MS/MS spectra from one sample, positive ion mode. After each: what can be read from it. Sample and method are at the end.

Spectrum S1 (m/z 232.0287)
(77.036, 6%) | (83.058, 5%) | (84.960, 7%) | (86.098, 23%) | (86.966, 5%) | (99.080, 6%) | (100.968, 10%) | (110.060, 52%) "C6H8NO+" | (125.984, 14%) | (131.038, 6%)
(131.980, 5%) | (132.105, 9%) | (145.026, 5%) | (150.947, 6%) | (152.047, 5%) | (152.071, 100%) "C8H10NO2+ loss of SO3" | (152.904, 5%) | (153.073, 36%) | (162.979, 6%) | (163.971, 6%)
(168.939, 6%) | (169.127, 10%) | (187.147, 20%) | (188.151, 6%) | (201.027, 5%) | (208.031, 6%) | (218.075, 7%) | (232.028, 50%) "precursor"
Interpretation: [M+H]+ of C8H9NO5S; best candidate, uncertain: Paracetamol sulfate, CC(=O)Nc1ccc(OS(=O)(=O)O)cc1. Class: Organic sulfuric acids and derivatives. Eluted at 80 s.
Structure candidates for C8H9NO5S [M+H]+, most likely first: Paracetamol sulfate, CC(=O)Nc1ccc(OS(=O)(=O)O)cc1, p=0.58; 2-Hydroxyacetanilide sulfate, CC(=O)Nc1ccccc1OS(=O)(=O)O, p=0.06; something else, p=0.36

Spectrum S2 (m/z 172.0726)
(82.052, 2%) | (84.960, 6%) | (128.046, 59%) "C4H6N3O2+ loss of C2H4O" | (129.050, 2%) | (172.073, 100%) "precursor"
Interpretation: [M+H]+ of C6H9N3O3; best candidate, uncertain: Metronidazole, Cc1ncc([N+](=O)[O-])n1CCO. Class: Azoles. This scan alone may not settle the call. Eluted at 92 s.
Structure candidates for C6H9N3O3 [M+H]+, most likely first: Metronidazole, Cc1ncc([N+](=O)[O-])n1CCO, p=0.58; 2-(2-methyl-4-nitroimidazol-1-yl)ethanol, Cc1nc([N+](=O)[O-])cn1CCO, p=0.03; something else, p=0.39

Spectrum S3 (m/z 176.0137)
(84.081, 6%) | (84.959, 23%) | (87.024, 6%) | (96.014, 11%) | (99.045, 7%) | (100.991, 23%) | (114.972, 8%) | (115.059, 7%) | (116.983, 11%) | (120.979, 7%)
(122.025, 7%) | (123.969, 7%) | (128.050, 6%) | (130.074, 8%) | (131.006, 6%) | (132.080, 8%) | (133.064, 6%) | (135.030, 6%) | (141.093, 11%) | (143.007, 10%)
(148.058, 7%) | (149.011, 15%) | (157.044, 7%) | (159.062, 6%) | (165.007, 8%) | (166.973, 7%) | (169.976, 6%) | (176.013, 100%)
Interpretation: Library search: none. No confident formula. Eluted at 43 s.

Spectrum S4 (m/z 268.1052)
(84.080, 7%) | (97.033, 9%) | (98.987, 9%) | (106.994, 10%) | (110.056, 9%) | (115.035, 8%) | (119.035, 9%) | (120.081, 56%) "C8H10N+" | (121.084, 11%) | (123.120, 9%)
(136.063, 36%) "C5H6N5+" | (137.026, 8%) | (137.048, 100%) "C7H7NO2+•" | (138.050, 21%) | (146.996, 11%) | (147.997, 15%) | (148.994, 8%) | (149.018, 7%) | (149.060, 8%) | (152.057, 32%) "C5H6N5O+"
(157.016, 7%) | (166.087, 13%) | (174.991, 8%) | (179.023, 8%) | (180.113, 8%) "C9H14N3O+ loss of CN2O3" | (181.014, 10%) | (197.016, 15%) | (222.051, 8%) "C9H8N3O4+ loss of CH6N2"
Interpretation: Ion formula probably C10H14N5O4+. Eluted at 59 s.

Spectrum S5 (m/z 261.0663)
(84.961, 4%) | (97.935, 4%) | (99.002, 6%) "C3H3N2S+" | (125.005, 13%) "C4H3N3S+•" | (126.012, 100%) "C4H4N3S+" | (127.013, 8%) | (128.009, 5%) "C3H2N3O3+" | (129.102, 4%) | (144.022, 7%) "C4H6N3OS+" | (197.967, 4%)
(200.126, 6%) | (215.974, 5%) | (233.989, 5%) | (243.056, 43%) "C8H11N4O3S+ loss of H2O" | (244.060, 7%) | (246.138, 9%) | (251.999, 7%)
Interpretation: Likely formula C8H12N4O4S ([M+H]+, ion C8H13N4O4S+). This scan alone may not settle the call. Eluted at 58 s.
Structure candidates for C8H12N4O4S [M+H]+, most likely first: CON=C(C(=O)NCC(O)O)c1csc(N)n1, p=0.15; something else, p=0.85

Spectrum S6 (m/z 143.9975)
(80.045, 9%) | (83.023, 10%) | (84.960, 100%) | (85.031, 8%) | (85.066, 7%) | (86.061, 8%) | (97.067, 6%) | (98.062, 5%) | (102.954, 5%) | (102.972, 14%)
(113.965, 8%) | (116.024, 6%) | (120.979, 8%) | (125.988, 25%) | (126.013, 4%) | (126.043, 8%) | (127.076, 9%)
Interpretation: Reads as inorganic or metal-containing ion. Eluted at 45 s.

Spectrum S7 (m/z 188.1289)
(82.066, 5%) "C5H8N+" | (84.960, 7%) | (86.057, 7%) | (86.097, 16%) "C5H12N+" | (97.968, 3%) | (101.059, 4%) | (119.973, 4%) | (128.072, 6%) "C6H10NO2+ loss of C3H8O" | (138.086, 3%) | (142.124, 100%) "C8H16NO+ loss of CH2O2"
(143.129, 5%) | (146.080, 7%) | (156.083, 3%) | (161.019, 4%) | (188.130, 40%) "precursor"
Interpretation: Likely formula C9H17NO3 ([M+H]+, ion C9H18NO3+). Class: Carboxylic acids and derivatives. This scan alone may not settle the call. Eluted at 45 s.
Structure candidates for C9H17NO3 [M+H]+, most likely first: 1-butyl-4-hydroxypyrrolidine-2-carboxylic acid, CCCCN1CC(O)CC1C(=O)O, p=0.07; 4-methyl-2-(2-oxopropylamino)pentanoic acid, CC(=O)CNC(CC(C)C)C(=O)O, p=0.07; 4-hydroxy-1-(2-methylpropyl)pyrrolidine-2-carboxylic acid, CC(C)CN1CC(O)CC1C(=O)O, p=0.05; something else, p=0.81

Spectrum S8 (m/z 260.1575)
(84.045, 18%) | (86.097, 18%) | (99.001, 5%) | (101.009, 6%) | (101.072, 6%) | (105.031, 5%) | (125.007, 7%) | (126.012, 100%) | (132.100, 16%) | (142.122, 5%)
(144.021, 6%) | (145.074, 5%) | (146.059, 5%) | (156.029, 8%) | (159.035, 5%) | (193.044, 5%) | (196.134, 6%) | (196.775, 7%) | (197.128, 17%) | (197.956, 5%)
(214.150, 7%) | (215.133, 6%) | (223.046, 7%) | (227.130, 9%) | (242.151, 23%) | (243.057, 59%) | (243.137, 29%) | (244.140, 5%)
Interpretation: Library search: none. No confident formula. Small ions: 86.097 C5H12N+. Eluted at 93 s.

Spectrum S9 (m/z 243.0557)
(86.098, 4%) | (87.049, 4%) | (116.031, 3%) | (125.006, 12%) "C6H5OS+" | (126.012, 100%) "C4H4N3S+" | (144.023, 14%) "C4H6N3OS+ loss of C4H5NO2" | (156.022, 8%) "C5H6N3OS+ loss of C3H5NO2" | (168.025, 6%) | (243.055, 35%) "precursor"
Interpretation: Likely formula C8H10N4O3S ([M+H]+, ion C8H11N4O3S+). Eluted at 74 s.
Structure candidates for C8H10N4O3S [M+H]+, most likely first: CON=C(C(=O)NCC=O)c1csc(N)n1, p=0.15; something else, p=0.85

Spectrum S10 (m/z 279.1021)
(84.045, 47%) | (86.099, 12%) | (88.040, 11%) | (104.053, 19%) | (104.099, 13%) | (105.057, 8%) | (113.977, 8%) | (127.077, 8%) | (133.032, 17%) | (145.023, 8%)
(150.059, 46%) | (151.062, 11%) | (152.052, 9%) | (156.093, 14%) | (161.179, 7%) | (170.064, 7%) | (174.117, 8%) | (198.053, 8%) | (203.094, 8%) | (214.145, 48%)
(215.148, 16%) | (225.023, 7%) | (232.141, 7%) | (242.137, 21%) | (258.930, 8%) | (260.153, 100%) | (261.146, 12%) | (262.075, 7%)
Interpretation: Ion formula probably C10H19N2O5S+. Some main peaks are unassigned, so the spectrum may be mixed. Eluted at 72 s.

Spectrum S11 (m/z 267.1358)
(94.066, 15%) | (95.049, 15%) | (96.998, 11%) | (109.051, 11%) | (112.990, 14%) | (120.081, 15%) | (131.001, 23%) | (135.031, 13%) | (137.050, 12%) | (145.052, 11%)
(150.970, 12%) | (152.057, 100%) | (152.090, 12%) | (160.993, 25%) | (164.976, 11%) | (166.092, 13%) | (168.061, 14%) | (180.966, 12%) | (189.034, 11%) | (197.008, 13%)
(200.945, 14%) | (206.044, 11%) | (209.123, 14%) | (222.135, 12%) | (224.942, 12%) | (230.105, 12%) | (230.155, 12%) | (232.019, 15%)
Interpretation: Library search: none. No confident formula. Small ions: 120.081 C8H10N+, 94.066 C6H8N+. Eluted at 79 s.

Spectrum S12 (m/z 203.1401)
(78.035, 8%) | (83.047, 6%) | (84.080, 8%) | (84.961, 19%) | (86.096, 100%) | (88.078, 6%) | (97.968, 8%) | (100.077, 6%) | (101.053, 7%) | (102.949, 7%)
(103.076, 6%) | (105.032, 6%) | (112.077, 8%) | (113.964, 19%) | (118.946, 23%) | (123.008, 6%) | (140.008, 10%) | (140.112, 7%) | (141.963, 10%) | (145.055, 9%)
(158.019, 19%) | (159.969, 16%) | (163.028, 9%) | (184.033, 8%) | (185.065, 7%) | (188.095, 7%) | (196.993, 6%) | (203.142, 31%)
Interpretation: The ion is C9H19N2O3+. This scan alone may not settle the call. Eluted at 42 s.

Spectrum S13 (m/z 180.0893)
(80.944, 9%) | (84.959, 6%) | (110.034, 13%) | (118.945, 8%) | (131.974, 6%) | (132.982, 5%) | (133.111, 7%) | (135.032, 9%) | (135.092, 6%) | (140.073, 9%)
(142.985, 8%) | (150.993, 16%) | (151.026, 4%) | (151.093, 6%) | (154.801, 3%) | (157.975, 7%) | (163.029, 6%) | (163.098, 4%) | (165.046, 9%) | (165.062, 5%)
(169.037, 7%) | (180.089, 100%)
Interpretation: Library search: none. No confident formula. Losses from the precursor: C2H7N to 135.032. Small ions: 135.092 C8H11N2+. Eluted at 74 s.

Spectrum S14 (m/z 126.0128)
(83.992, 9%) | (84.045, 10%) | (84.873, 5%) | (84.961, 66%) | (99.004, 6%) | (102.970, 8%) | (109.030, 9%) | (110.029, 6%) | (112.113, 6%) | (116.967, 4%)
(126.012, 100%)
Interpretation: Reads as inorganic or metal-containing ion. Eluted at 55 s.

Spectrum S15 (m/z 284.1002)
(135.030, 14%) "C4H7O5+" | (139.048, 8%) | (152.057, 100%) "C5H6N5O+" | (153.046, 5%) | (182.082, 4%) | (252.003, 3%)
Interpretation: [M+H]+ of C10H13N5O5; best candidate, uncertain: Guanosine, Nc1nc2c(ncn2C2OC(CO)C(O)C2O)c(=O)[nH]1. Eluted at 61 s.
Structure candidates for C10H13N5O5 [M+H]+, most likely first: Guanosine, Nc1nc2c(ncn2C2OC(CO)C(O)C2O)c(=O)[nH]1, p=0.70; something else, p=0.30

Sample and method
Species: Homo sapiens
Instrument: maXis
Study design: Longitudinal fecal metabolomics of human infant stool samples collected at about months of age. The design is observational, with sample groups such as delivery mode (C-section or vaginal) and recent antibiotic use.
Extract: 90% EtOH
Clinical group: vaginal birth
Material: stool
Treatment: antibiotic use within <1 week
Data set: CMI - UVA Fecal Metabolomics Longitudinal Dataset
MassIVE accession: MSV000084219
